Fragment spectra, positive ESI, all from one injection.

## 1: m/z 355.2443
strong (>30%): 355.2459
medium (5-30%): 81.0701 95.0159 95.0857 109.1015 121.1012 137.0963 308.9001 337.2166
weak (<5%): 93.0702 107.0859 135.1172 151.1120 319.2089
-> Tentative composition C18H36NaO5+. Another ion of the same compound would help confirm this. Elutes at 5.4 min.

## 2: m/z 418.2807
strong (>30%): 109.1012 [C8H13+] 173.1172 [C9H17O3+] 229.1435 [C12H21O4+ (loss of C9H19NO3)] 383.2430 [C21H35O6+ (loss of H2O + NH3)]
medium (5-30%): 119.0856 [C9H11+] 155.1067 [C9H15O2+]
weak (<5%): 81.0701 91.0543 93.0700 95.0856 99.0440 111.0803 137.0960 [C9H13O+]
-> Tentative composition C21H40NO7+. Elutes at 5.5 min.

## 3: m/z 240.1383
strong (>30%): 91.0543 [C7H7+ (loss of C9H11NO)] 240.1384 [precursor]
medium (5-30%): 120.0808 [C8H10N+ (loss of C8H8O)] 181.1009 [C14H13+ (loss of C2H5NO)] 199.0963
weak (<5%): 103.0390 106.0652 109.1013 135.0804 139.0754 163.1483 181.0857 196.1413
-> [M+H]+ of C16H17NO; best candidate, uncertain: N,N-dibenzylacetamide, CC(=O)N(Cc1ccccc1)Cc1ccccc1. Class: Benzene and substituted derivatives. Elutes at 5.5 min.
Possible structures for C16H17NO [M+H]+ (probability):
  N,N-dibenzylacetamide, CC(=O)N(Cc1ccccc1)Cc1ccccc1, p=0.57
  something else, p=0.43

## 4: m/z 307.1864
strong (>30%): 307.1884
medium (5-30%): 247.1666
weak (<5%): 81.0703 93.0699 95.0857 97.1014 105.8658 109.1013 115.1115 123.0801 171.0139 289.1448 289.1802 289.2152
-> By mass alone: 123.0801 C8H11O+, 115.1115 C7H15O+, 109.1013 C8H13+, 97.1014 C7H13+, 95.0857 C7H11+, 93.0699 C7H9+, 81.0703 C6H9+. No confident formula. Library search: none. Elutes at 5.6 min.

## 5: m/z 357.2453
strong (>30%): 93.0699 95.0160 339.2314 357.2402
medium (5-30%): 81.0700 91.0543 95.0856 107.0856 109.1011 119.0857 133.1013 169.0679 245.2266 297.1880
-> By mass alone: 133.1013 C10H13+, 119.0857 C9H11+, 109.1011 C8H13+, 107.0856 C8H11+, 95.0856 C7H11+, 93.0699 C7H9+, 91.0543 C7H7+, 81.0700 C6H9+. Commonly read as 91.0543 (benzyl or tropylium), though other structures fit. No confident formula. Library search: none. Elutes at 5.6 min.

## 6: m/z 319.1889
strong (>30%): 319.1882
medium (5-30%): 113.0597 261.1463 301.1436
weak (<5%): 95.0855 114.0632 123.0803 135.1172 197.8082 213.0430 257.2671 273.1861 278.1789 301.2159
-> By mass alone: 135.1172 C10H15+, 123.0803 C8H11O+, 113.0597 C6H9O2+, 95.0855 C7H11+. No confident formula. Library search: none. Elutes at 5.6 min.

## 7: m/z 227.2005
strong (>30%): 95.0856 [C7H11+ (loss of C7H16O2)] 109.1012 [C8H13+ (loss of C6H14O2)] 121.1012 [C9H13+ (loss of C5H14O2)] 123.1168 [C9H15+ (loss of C5H12O2)] 135.1168 149.1326 [C11H17+ (loss of C3H10O2)] 151.1483 [C11H19+ (loss of C3H8O2)] 186.1853 191.1794 [C14H23+ (loss of 2 H2O)]
medium (5-30%): 81.0701 [C6H9+ (loss of C8H18O2)] 83.0857 [C6H11+ (loss of C8H16O2)] 85.0649 [C5H9O+ (loss of C9H18O)] 107.0855 [C8H11+ (loss of C6H16O2)] 116.1069
-> Ion formula C14H27O2+; adduct and structure open. Elutes at 5.7 min.

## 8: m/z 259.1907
strong (>30%): 101.0597 [C5H9O2+ (loss of C9H18O2)] 111.0441 [C6H7O2+ (loss of C8H20O2)] 129.0546 [C6H9O3+ (loss of C8H18O)] 147.0652 [C6H11O4+ (loss of C8H16)]
medium (5-30%): 83.0492 [C5H7O+ (loss of C9H20O3)] 155.0856 197.1324 241.1593
weak (<5%): 85.1012 95.0855 109.1013 [C8H13+ (loss of C6H14O4)] 143.0853 169.1008 201.1646
-> [M+H]+ of C14H26O4; probably Mono(2-ethylhexyl) adipate, CCCCC(CC)COC(=O)CCCCC(=O)O or a near isomer. Class: Fatty Acyls. Elutes at 5.8 min.
Possible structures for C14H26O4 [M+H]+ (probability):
  Mono(2-ethylhexyl) adipate, CCCCC(CC)COC(=O)CCCCC(=O)O, p=0.39
  Diisobutyl adipate, CC(C)COC(=O)CCCCC(=O)OCC(C)C, p=0.04
  something else, p=0.57

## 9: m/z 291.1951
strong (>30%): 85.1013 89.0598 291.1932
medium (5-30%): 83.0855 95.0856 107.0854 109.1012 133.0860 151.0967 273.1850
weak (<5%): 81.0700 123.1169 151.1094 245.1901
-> Mass differences fit H2O to 273.1850. By mass alone: 133.0860 C6H13O3+, 123.1169 C9H15+, 109.1012 C8H13+, 107.0854 C8H11+, 95.0856 C7H11+, 89.0598 C4H9O2+, 85.1013 C6H13+, 83.0855 C6H11+, 81.0700 C6H9+. Commonly read as 133.0860 (polyethylene glycol unit), 89.0598 (polyethylene glycol unit), though other structures fit. No confident formula. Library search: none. Elutes at 5.9 min.

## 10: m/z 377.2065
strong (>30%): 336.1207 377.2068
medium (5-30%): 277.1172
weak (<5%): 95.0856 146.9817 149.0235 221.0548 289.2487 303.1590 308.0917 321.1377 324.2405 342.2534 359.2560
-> C16H35NaO6P+; most likely C16H35O6P as [M+Na]+. No structure assigned. Much of the strong signal is not assigned to this ion. Elutes at 6.0 min.

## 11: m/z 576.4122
strong (>30%): 89.0597 [C4H9O2+] 133.0862 [C6H13O3+] 233.1901 [C16H25O+] 277.2167 [C18H29O2+]
medium (5-30%): 87.0442 [C4H7O2+] 121.0648 [C8H9O+] 147.0807 [C10H11O+] 165.0915 [C10H13O2+] 177.1121 [C8H17O4+] 177.1264 209.1178 [C12H17O3+] 447.2568 559.3807 576.4086 [precursor]
-> [M+NH4]+ of C30H54O9; best candidate, uncertain: Anapoe-X-114, CC(C)(C)CC(C)(C)c1ccc(OCCOCCOCCOCCOCCOCCOCCOCCO)cc1. Elutes at 6.0 min.
Possible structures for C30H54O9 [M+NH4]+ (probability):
  Anapoe-X-114, CC(C)(C)CC(C)(C)c1ccc(OCCOCCOCCOCCOCCOCCOCCOCCO)cc1, p=0.52
  CCCCCCCCc1ccc(OCCOCCOCCOCCOCCOCCOCCOCCO)cc1, p=0.11
  something else, p=0.37

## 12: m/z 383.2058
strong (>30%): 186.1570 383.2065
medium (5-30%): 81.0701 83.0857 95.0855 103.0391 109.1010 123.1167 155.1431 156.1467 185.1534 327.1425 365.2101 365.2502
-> Mass differences fit C4H8 to 327.1425. By mass alone: 155.1431 C10H19O+, 123.1167 C9H15+, 109.1010 C8H13+, 103.0391 C4H7O3+, 95.0855 C7H11+, 83.0857 C6H11+, 81.0701 C6H9+. No confident formula. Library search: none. Elutes at 6.0 min.

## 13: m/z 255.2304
strong (>30%): 81.0701 [C6H9+ (loss of C10H22O2)] 83.0856 [C6H11+ (loss of C10H20O2)] 95.0855 [C7H11+ (loss of C9H20O2)] 97.1012 [C7H13+ (loss of C9H18O2)] 109.1012 [C8H13+ (loss of C8H18O2)] 121.1012 [C9H13+ (loss of C7H18O2)] 135.1167 [C10H15+ (loss of C6H16O2)] 149.1325 214.2167 219.2111 [C16H27+ (loss of 2 H2O)] 255.2309 [precursor]
medium (5-30%): 107.0855 [C8H11+ (loss of C8H20O2)] 123.1169 [C9H15+ (loss of C7H16O2)] 237.2211 [C16H29O+ (loss of H2O)]
-> Ion formula C16H31O2+; adduct and structure open. Class: Fatty Acyls. Elutes at 6.0 min.

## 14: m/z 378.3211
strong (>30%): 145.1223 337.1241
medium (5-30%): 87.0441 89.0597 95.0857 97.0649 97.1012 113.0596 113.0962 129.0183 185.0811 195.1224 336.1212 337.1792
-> By mass alone: 145.1223 C8H17O2+, 129.0183 C5H5O4+, 113.0962 C7H13O+, 113.0596 C6H9O2+, 97.1012 C7H13+, 97.0649 C6H9O+, 95.0857 C7H11+, 89.0597 C4H9O2+, 87.0441 C4H7O2+. No confident formula. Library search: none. Elutes at 6.1 min.

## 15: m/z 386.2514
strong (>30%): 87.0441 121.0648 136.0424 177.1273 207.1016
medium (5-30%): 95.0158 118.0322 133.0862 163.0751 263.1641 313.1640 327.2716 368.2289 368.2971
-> By mass alone: 133.0862 C6H13O3+, 121.0648 C8H9O+, 87.0441 C4H7O2+. No confident formula. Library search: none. Elutes at 6.3 min.

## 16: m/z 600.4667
strong (>30%): 89.0597 [C4H9O2+] 133.0859 [C6H13O3+]
medium (5-30%): 85.1012 [C6H13+] 87.0442 [C4H7O2+] 117.0911 [C6H13O2+] 177.1124 [C8H17O4+] 257.2480 [C16H33O2+] 583.4395
weak (<5%): 97.1012 111.1169 130.0867 221.1388 301.2737 [C18H37O3+] 327.2037
-> Tentatively CCCCCCCCCCOCC(C)OCC(C)OCCOCCOCCOCCOCCOCCOCCO or a related isomer (C30H62O10, [M+NH4]+). Class: Organooxygen compounds. Elutes at 6.3 min.
Possible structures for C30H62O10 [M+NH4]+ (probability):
  CCCCCCCCCCOCC(C)OCC(C)OCCOCCOCCOCCOCCOCCOCCO, p=0.50
  Polidocanol, CCCCCCCCCCCCOCCOCCOCCOCCOCCOCCOCCOCCOCCO, p=0.03
  something else, p=0.47

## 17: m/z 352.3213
strong (>30%): 81.0700 [C6H9+] 95.0855 [C7H11+] 109.1012 [C8H13+] 123.1168 [C9H15+] 155.1430 [C10H19O+ (loss of C12H23NO)] 185.1536 [C11H21O2+ (loss of C11H21N)] 335.2946 [C22H39O2+ (loss of NH3)]
medium (5-30%): 83.0857 [C6H11+] 93.0701 [C7H9+] 97.1013 [C7H13+] 121.1012 [C9H13+] 137.1328 [C10H17+] 317.2839 [C22H37O+ (loss of H2O + NH3)] 352.3225 [precursor]
-> Tentatively the lipid FA 22:3 (C22H38O2, [M+NH4]+). Elutes at 6.4 min.

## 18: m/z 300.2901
strong (>30%): 89.0597 103.0390 283.2631 [C18H35O2+ (loss of NH3)] 300.2898 [precursor]
medium (5-30%): 81.0701 [C6H9+] 83.0857 [C6H11+] 85.1012 [C6H13+] 95.0856 [C7H11+] 97.1012 [C7H13+] 109.1013 [C8H13+ (loss of C10H25NO2)] 133.0858 177.1122 282.2788 [C18H36NO+ (loss of H2O)] 283.1755
-> Ion formula C18H38NO2+; adduct and structure open. Elutes at 6.4 min.

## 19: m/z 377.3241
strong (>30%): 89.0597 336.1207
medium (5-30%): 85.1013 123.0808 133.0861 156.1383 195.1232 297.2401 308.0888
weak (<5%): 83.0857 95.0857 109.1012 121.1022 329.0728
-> By mass alone: 156.1383 C9H18NO+, 133.0861 C6H13O3+, 123.0808 C8H11O+, 89.0597 C4H9O2+, 85.1013 C6H13+. Commonly read as 133.0861 (polyethylene glycol unit), 89.0597 (polyethylene glycol unit), though other structures fit. No confident formula. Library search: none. Elutes at 6.5 min.

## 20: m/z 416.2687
strong (>30%): 89.0598 [C4H9O2+] 133.0860 [C6H13O3+] 151.0965 [C6H15O4+] 319.2845 [C18H39O4+ (loss of H3NO3S)]
medium (5-30%): 85.1012 [C6H13+] 107.0702 [C4H11O3+] 119.0858 [C9H11+]
weak (<5%): 95.0855 97.1012 99.1169 111.1165 120.0889 161.0791 257.2474 [C16H33O2+ (loss of C2H9NO5S)]
-> Tentatively 2-[2-(2-dodecoxyethoxy)ethoxy]ethyl hydrogen sulfate, CCCCCCCCCCCCOCCOCCOCCOS(=O)(=O)O or a related isomer (C18H38O7S, [M+NH4]+). Class: Organic sulfuric acids and derivatives. Elutes at 6.7 min.
Possible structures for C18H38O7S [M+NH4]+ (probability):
  2-[2-(2-dodecoxyethoxy)ethoxy]ethyl hydrogen sulfate, CCCCCCCCCCCCOCCOCCOCCOS(=O)(=O)O, p=0.70
  something else, p=0.30

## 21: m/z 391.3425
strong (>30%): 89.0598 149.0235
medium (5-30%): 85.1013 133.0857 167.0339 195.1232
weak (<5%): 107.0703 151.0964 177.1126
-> Ion formula C22H47O5+; adduct and structure open. Elutes at 6.7 min.

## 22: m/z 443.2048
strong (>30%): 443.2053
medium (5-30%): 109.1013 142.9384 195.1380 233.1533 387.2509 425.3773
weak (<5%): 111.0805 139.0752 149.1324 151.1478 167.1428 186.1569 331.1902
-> By mass alone: 167.1428 C11H19O+, 151.1478 C11H19+, 149.1324 C11H17+, 111.0805 C7H11O+, 109.1013 C8H13+. No confident formula. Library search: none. Elutes at 6.8 min.

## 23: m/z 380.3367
strong (>30%): 89.0598 133.0860 195.1227 [C8H19O5+ (loss of C12H27N)] 363.3103 [C20H43O5+ (loss of NH3)]
medium (5-30%): 85.1013 [C6H13+] 151.0963 [C6H15O4+] 177.1131 257.2485 339.1576
weak (<5%): 97.0653 122.0186 357.2302
-> [M+NH4]+ of C20H42O5; probably 3,6,9,12-Tetraoxatetracosan-1-ol, CCCCCCCCCCCCOCCOCCOCCOCCO or a near isomer. Elutes at 6.8 min.
Possible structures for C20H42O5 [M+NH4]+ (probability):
  3,6,9,12-Tetraoxatetracosan-1-ol, CCCCCCCCCCCCOCCOCCOCCOCCO, p=0.81
  2-[2-[2-[2-(3-methylundecoxy)ethoxy]ethoxy]ethoxy]ethanol, CCCCCCCCC(C)CCOCCOCCOCCOCCO, p=0.06
  something else, p=0.13

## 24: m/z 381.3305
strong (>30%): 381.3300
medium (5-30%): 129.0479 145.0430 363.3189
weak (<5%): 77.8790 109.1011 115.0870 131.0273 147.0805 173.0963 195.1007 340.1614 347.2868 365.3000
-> Mass differences fit H2O to 363.3189. By mass alone: 115.0870 C5H11N2O+, 109.1011 C8H13+. No confident formula. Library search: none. Elutes at 7.0 min.

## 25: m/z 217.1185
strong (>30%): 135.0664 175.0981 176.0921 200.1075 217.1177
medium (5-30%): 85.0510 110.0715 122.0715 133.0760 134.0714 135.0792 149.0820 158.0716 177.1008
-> By mass alone: 158.0716 C9H8N3+, 149.0820 C7H9N4+, 135.0664 C6H7N4+, 134.0714 C7H8N3+, 122.0715 C6H8N3+, 110.0715 C5H8N3+. Commonly read as 110.0715 (histidine immonium), though other structures fit. No confident formula. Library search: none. Elutes at 7.4 min.

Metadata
Acquired on: Q Exactive
Preparation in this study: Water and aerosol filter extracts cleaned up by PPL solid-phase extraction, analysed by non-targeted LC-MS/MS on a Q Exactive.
This injection: run type: pooled QC
Study: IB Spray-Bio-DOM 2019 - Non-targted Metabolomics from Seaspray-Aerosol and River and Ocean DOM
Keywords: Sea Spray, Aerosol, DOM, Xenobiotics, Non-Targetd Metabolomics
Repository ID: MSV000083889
